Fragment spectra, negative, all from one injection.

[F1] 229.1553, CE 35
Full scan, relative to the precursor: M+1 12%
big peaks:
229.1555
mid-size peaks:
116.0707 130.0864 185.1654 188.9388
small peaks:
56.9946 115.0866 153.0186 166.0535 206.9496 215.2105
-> By mass alone: 130.0864 C6H12NO2-, 116.0707 C5H10NO2-, 115.0866 C5H11N2O-. RT = 2.3 min

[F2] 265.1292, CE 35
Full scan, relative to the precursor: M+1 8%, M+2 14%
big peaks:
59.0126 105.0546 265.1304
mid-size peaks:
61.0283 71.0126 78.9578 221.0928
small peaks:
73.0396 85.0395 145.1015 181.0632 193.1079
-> Formula candidates: C11H21O7- (55% of fragment height). Top candidate: [M-H]- of C11H22O7. Assuming C11H21O7-: main product ions: 105.0546 C4H9O3-, 71.0126 C3H3O2-, 61.0283 C2H5O2-, 59.0126 C2H3O2-. RT = 2.4 min

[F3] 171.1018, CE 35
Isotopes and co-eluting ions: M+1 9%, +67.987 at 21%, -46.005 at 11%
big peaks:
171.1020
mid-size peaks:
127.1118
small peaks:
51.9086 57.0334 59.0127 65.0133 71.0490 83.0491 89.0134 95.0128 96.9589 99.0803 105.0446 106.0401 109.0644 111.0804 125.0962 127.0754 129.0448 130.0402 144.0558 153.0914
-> The ion is C9H15O3-. This scan alone may not settle the call. Confidence 0.97. RT = 2.2 min.
Assigned peaks: 57.0334: C3H5O- | 59.0127: C2H3O2- | 71.0490: C4H7O- | 83.0491: C5H7O- (C4H8O2 lost) | 99.0803: C6H11O- (C3H4O2 lost) | 109.0644: C7H9O- (C2H6O2 lost) | 111.0804: C7H11O- (C2H4O2 lost) | 125.0962: C8H13O- (CH2O2 lost) | 127.0754: C7H11O2- (C2H4O lost) | 127.1118: C8H15O- (CO2 lost) | 153.0914: C9H13O2- (H2O lost) | 171.1020: precursor

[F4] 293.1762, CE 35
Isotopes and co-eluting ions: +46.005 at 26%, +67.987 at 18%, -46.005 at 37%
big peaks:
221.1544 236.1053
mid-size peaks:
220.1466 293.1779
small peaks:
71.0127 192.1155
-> The ion is C17H25O4-. This scan alone may not settle the call. RT = 2.1 min

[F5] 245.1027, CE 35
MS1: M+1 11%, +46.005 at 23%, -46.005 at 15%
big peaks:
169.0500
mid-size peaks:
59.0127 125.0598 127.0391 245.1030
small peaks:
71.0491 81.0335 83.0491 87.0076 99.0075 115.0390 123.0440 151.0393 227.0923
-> Ion formula probably C11H17O6-. Confidence 0.77. RT = 2.4 min.
Assigned peaks: 59.0127: C2H3O2- | 71.0491: C4H7O- | 81.0335: C5H5O- | 83.0491: C5H7O- | 87.0076: C3H3O3- | 99.0075: C4H3O3- | 115.0390: C5H7O3- | 123.0440: C7H7O2- | 125.0598: C7H9O2- | 127.0391: C6H7O3- | 151.0393: C8H7O3- (C3H10O3 lost) | 169.0500: C8H9O4- (C3H8O2 lost) | 245.1030: precursor

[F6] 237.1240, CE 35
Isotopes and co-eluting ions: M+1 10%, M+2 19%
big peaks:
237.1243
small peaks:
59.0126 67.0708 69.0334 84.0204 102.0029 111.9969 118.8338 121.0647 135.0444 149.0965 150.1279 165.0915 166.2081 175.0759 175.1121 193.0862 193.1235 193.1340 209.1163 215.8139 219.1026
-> By mass alone: 150.1279 C10H16N-, 121.0647 C8H9O-. RT = 2.1 min

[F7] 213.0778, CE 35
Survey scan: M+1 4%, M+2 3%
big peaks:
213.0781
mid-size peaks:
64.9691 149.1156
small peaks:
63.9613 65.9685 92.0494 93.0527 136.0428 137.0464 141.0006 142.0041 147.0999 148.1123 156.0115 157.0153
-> By mass alone: 148.1123 C10H14N-, 92.0494 C6H6N-. RT = 1.9 min

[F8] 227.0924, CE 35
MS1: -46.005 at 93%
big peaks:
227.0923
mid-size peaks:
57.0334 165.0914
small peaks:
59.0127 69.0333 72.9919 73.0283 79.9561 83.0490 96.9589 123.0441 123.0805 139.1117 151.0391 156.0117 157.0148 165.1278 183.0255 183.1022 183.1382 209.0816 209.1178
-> By mass alone: 139.1117 C9H15O-, 123.0805 C8H11O-, 123.0441 C7H7O2-, 73.0283 C3H5O2-, 72.9919 C2HO3-, 59.0127 C2H3O2-, 57.0334 C3H5O-. RT = 2.0 min

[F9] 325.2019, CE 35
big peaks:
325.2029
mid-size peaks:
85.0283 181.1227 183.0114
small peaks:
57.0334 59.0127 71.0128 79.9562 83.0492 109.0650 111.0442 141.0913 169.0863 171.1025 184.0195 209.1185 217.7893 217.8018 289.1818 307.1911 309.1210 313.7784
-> By mass alone: 141.0913 C8H13O2-, 111.0442 C6H7O2-, 109.0650 C7H9O-, 85.0283 C4H5O2-, 83.0492 C5H7O-, 71.0128 C3H3O2-, 59.0127 C2H3O2-. RT = 2.2 min

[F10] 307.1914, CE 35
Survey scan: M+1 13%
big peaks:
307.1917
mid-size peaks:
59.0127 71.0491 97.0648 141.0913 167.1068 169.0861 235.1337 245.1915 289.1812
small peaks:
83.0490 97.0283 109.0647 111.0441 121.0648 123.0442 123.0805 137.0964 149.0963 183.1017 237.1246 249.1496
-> By mass alone: 169.0861 C9H13O3-, 167.1068 C10H15O2-, 149.0963 C10H13O-, 141.0913 C8H13O2-, 137.0964 C9H13O-, 123.0805 C8H11O-, 123.0442 C7H7O2-, 121.0648 C8H9O-, 111.0441 C6H7O2-, 109.0647 C7H9O-, 97.0648 C6H9O-, 97.0283 C5H5O2-, 59.0127 C2H3O2-. RT = 2.0 min

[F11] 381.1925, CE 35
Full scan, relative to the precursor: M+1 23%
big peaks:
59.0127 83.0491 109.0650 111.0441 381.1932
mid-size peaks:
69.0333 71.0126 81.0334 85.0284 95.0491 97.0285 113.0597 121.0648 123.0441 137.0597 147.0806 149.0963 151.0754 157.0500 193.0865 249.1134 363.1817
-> Formula candidates: C20H29O7- (83% of fragment height). Top candidate: [M-H]- of C20H30O7. Assuming C20H29O7-: assigned ions: 157.0500 C7H9O4-, 151.0754 C9H11O2-, 149.0963 C10H13O-, 147.0806 C10H11O-, 137.0597 C8H9O2-, 123.0441 C7H7O2-, 121.0648 C8H9O-, 113.0597 C6H9O2-, 111.0441 C6H7O2-, 109.0650 C7H9O-, 97.0285 C5H5O2-, 95.0491 C6H7O-, 85.0284 C4H5O2-, 83.0491 C5H7O-, 81.0334 C5H5O-, 71.0126 C3H3O2-, 69.0333 C4H5O-, 59.0127 C2H3O2-. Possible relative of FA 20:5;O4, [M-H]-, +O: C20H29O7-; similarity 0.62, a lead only. RT = 2.1 min

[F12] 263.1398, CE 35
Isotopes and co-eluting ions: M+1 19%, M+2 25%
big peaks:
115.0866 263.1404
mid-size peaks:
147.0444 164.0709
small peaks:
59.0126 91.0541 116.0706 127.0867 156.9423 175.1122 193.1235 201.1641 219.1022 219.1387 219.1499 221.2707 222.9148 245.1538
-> Formula candidates: C14H19N2O3- (50% of fragment height). Top candidate: [M-H]- of C14H20N2O3. Assuming C14H19N2O3-: assigned ions: 164.0709 C9H10NO2-, 147.0444 C9H7O2-, 127.0867 C6H11N2O-, 116.0706 C5H10NO2-, 115.0866 C5H11N2O-, 91.0541 C7H7-, 59.0126 C2H3O2-. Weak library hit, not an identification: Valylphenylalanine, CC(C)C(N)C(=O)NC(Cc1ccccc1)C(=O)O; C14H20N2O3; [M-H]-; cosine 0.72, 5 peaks. RT = 2.1 min

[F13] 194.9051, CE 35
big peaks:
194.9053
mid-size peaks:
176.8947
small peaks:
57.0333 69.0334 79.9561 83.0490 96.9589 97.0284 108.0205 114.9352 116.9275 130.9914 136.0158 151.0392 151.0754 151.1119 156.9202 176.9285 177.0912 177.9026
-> Likely inorganic or metal-containing ion. Confidence 0.80. RT = 2.0 min

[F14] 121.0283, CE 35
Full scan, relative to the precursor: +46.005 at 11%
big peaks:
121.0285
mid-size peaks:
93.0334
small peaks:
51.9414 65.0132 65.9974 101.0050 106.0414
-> Neutral losses: CO to 93.0334. By mass alone: 93.0334 C6H5O-. RT = 2.3 min

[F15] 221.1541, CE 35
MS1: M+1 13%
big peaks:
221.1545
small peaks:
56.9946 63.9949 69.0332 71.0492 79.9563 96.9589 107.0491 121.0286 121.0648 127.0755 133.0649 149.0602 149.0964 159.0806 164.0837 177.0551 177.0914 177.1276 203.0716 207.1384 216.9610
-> By mass alone: 149.0964 C10H13O-, 127.0755 C7H11O2-, 121.0648 C8H9O-, 107.0491 C7H7O-. RT = 2.1 min

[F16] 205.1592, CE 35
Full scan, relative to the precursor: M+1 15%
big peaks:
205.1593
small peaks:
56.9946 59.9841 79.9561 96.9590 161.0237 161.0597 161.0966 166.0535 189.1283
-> Ion formula probably C14H21O-. May be an in-source fragment. RT = 2.3 min

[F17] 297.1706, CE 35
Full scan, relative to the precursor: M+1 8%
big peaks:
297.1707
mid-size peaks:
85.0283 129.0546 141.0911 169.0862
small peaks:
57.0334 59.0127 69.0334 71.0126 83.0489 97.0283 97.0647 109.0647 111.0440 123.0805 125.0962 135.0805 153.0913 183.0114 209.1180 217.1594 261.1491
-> By mass alone: 153.0913 C9H13O2-, 141.0911 C8H13O2-, 135.0805 C9H11O-, 129.0546 C6H9O3-, 125.0962 C8H13O-, 123.0805 C8H11O-, 111.0440 C6H7O2-, 109.0647 C7H9O-, 97.0647 C6H9O-, 97.0283 C5H5O2-, 85.0283 C4H5O2-, 71.0126 C3H3O2-, 59.0127 C2H3O2-, 57.0334 C3H5O-. RT = 2.3 min

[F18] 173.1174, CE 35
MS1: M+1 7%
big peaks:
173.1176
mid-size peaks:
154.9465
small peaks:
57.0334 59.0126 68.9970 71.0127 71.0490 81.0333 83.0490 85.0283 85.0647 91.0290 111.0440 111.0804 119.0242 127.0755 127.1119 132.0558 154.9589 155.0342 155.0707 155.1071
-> Neutral losses: CH2O2 to 127.1119, C2H6O to 127.0755. By mass alone: 127.1119 C8H15O-, 127.0755 C7H11O2-, 111.0804 C7H11O-, 85.0283 C4H5O2-, 71.0127 C3H3O2-, 59.0126 C2H3O2-, 57.0334 C3H5O-. RT = 2.4 min

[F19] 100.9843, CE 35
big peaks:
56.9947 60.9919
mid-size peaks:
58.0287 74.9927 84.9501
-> Neutral losses: CO2 to 56.9947. RT = 2.1 min

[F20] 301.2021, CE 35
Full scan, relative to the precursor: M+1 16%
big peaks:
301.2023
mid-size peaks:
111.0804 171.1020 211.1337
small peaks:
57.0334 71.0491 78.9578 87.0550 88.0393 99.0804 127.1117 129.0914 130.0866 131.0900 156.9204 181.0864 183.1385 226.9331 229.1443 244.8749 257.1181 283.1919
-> By mass alone: 129.0914 C7H13O2-, 127.1117 C8H15O-, 111.0804 C7H11O-, 99.0804 C6H11O-, 88.0393 C3H6NO2-, 87.0550 C3H7N2O-, 57.0334 C3H5O-. RT = 2.2 min

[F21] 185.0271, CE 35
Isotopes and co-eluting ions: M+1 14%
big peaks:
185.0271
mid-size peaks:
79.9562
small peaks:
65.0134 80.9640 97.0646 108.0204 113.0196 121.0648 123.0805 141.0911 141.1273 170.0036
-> Ion C8H9O3S-, likely [M-H]- of C8H10O3S; structure open. Confidence 0.88. RT = 2.0 min.
Ranked candidates for C8H10O3S [M-H]-: 2-ethylbenzenesulfonic acid, CCc1ccccc1S(=O)(=O)O 38% | 4-ethylphenylsulfonic acid, CCc1ccc(S(=O)(=O)O)cc1 13% | something else 49%
Assigned peaks: 80.9640: HO3S- | 97.0646: C6H9O- (C2O2S lost) | 121.0648: C8H9O- (O2S lost) | 185.0271: precursor

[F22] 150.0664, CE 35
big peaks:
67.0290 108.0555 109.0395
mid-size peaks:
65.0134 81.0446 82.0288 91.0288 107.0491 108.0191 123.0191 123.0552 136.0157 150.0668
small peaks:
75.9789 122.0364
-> Neutral losses: HCN to 123.0552, C2H2O to 108.0555, C3H6 to 108.0191. By mass alone: 123.0552 C6H7N2O-, 109.0395 C5H5N2O-, 108.0555 C5H6N3-, 108.0191 C4H2N3O-, 107.0491 C7H7O-, 91.0288 C5H3N2-, 82.0288 C4H4NO-, 81.0446 C4H5N2-, 67.0290 C3H3N2-. RT = 2.1 min

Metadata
MS platform: Q Exactive
Preparation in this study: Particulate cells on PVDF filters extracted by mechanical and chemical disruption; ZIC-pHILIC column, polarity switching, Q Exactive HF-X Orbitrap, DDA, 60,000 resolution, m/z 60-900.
Latitude and longitude as deposited: 48.15 N, 123.01 W
Time: 24 hours
Material: marine particulate matter on filter
Method: HILIC negative mode DDA
Setting: Puget Sound seawater, 8 m depth, summer
Dose: 90 nM
Treatment: 13C7,15N-labelled homarine
Dataset: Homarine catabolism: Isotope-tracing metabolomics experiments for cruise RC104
